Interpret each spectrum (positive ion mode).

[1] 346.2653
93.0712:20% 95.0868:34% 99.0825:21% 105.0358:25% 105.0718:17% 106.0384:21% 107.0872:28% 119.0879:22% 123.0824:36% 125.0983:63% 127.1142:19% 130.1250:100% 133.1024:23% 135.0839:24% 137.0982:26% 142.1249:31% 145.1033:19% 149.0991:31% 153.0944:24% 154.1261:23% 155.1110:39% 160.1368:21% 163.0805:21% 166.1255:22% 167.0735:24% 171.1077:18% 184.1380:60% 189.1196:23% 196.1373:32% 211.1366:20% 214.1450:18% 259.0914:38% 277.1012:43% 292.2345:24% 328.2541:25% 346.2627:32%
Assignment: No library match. No formula scored well. Precursor loses H2O to 328.2541, 3 H2O to 292.2345. Low-mass fragments fit 137.0982 C9H13O+, 123.0824 C8H11O+, 107.0872 C8H11+, 99.0825 C6H11O+, 95.0868 C7H11+, 93.0712 C7H9+. It comes off at 3.9 min.

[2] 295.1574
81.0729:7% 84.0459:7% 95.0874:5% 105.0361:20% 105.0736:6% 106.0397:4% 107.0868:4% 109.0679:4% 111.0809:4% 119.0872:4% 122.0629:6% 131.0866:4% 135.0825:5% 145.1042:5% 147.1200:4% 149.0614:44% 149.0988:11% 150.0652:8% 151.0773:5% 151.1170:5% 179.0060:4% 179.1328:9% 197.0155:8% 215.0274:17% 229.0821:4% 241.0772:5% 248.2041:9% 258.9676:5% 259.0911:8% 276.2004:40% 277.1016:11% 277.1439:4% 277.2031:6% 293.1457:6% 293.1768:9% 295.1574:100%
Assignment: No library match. No formula scored well. Precursor loses C6H10O4 to 149.0988. Low-mass fragments fit 107.0868 C8H11+, 95.0874 C7H11+, 84.0459 C4H6NO+. It comes off at 4.0 min.

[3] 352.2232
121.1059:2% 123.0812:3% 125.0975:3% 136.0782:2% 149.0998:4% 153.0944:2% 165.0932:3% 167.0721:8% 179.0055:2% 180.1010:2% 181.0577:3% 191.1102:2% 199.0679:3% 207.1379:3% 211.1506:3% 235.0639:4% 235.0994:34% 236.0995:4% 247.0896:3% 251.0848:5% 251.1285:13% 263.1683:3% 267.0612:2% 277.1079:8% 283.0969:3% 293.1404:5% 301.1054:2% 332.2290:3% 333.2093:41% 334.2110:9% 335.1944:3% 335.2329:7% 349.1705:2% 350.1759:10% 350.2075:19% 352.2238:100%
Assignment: Best ion formula, uncertain: C16H31N3NaO4+. This spectrum alone may not be enough to confirm it. It comes off at 3.9 min.

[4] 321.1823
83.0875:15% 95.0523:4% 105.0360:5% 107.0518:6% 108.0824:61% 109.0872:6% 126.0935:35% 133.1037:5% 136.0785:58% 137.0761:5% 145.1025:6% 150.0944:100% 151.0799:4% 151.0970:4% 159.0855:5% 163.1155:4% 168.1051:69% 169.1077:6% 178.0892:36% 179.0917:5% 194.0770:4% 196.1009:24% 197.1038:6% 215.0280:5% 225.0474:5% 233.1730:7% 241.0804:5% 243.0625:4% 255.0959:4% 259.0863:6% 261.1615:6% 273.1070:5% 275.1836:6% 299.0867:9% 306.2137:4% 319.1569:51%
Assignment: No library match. No formula scored well. Low-mass fragments fit 108.0824 C7H10N+, 83.0875 C6H11+. It comes off at 3.9 min.

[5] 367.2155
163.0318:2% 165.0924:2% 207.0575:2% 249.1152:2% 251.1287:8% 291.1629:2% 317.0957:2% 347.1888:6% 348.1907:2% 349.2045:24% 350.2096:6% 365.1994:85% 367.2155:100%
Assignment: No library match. Formula candidates: C20H32ClN2O2+, score 0.38; C21H27N4O2+, score 0.30. Precursor loses H2O to 349.2045. It comes off at 3.9 min.

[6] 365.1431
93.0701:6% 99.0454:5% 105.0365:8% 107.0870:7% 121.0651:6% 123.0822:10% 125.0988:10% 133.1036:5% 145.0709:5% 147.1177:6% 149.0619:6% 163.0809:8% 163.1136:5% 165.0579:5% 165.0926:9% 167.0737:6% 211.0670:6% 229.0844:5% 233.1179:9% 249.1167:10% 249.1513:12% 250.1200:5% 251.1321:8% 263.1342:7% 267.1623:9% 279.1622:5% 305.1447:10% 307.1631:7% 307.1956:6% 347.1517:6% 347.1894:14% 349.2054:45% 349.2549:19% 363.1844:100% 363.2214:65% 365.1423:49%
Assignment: Best ion formula, uncertain: C19H22N2NaO4+. Another ion of the same compound would help confirm this. It comes off at 4.0 min.

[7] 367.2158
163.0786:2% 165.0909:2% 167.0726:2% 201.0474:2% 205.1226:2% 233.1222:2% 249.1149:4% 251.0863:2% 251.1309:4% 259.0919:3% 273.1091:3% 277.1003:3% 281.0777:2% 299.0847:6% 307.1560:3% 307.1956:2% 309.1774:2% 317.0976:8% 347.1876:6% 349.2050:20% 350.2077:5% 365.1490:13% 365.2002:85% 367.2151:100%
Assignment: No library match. Formula candidates: C17H35O6S+, score 0.24; C18H31N4O2S+, score 0.20. Precursor loses H2O to 349.2050. It comes off at 3.9 min.

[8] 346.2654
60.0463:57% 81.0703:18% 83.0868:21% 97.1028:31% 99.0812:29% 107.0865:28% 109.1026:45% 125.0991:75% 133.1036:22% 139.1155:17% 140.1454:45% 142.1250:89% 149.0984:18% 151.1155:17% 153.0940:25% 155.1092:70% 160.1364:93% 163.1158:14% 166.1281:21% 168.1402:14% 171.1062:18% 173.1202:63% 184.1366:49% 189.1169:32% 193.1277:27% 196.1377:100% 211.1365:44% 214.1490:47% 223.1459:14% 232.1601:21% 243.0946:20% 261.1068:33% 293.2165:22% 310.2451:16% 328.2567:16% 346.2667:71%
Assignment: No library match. No formula scored well. Precursor loses H2O to 328.2567, 2 H2O to 310.2451. Low-mass fragments fit 168.1402 C10H18NO+, 140.1454 C9H18N+, 109.1026 C8H13+, 107.0865 C8H11+, 97.1028 C7H13+, 83.0868 C6H11+, 60.0463 C2H6NO+. It comes off at 4.0 min.

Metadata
Organism or sample type: Homo sapiens
Instrument: impact
Material: Stool
Method: C18 RP-UHPLC, positive mode, Bruker Maxis Impact
Dataset: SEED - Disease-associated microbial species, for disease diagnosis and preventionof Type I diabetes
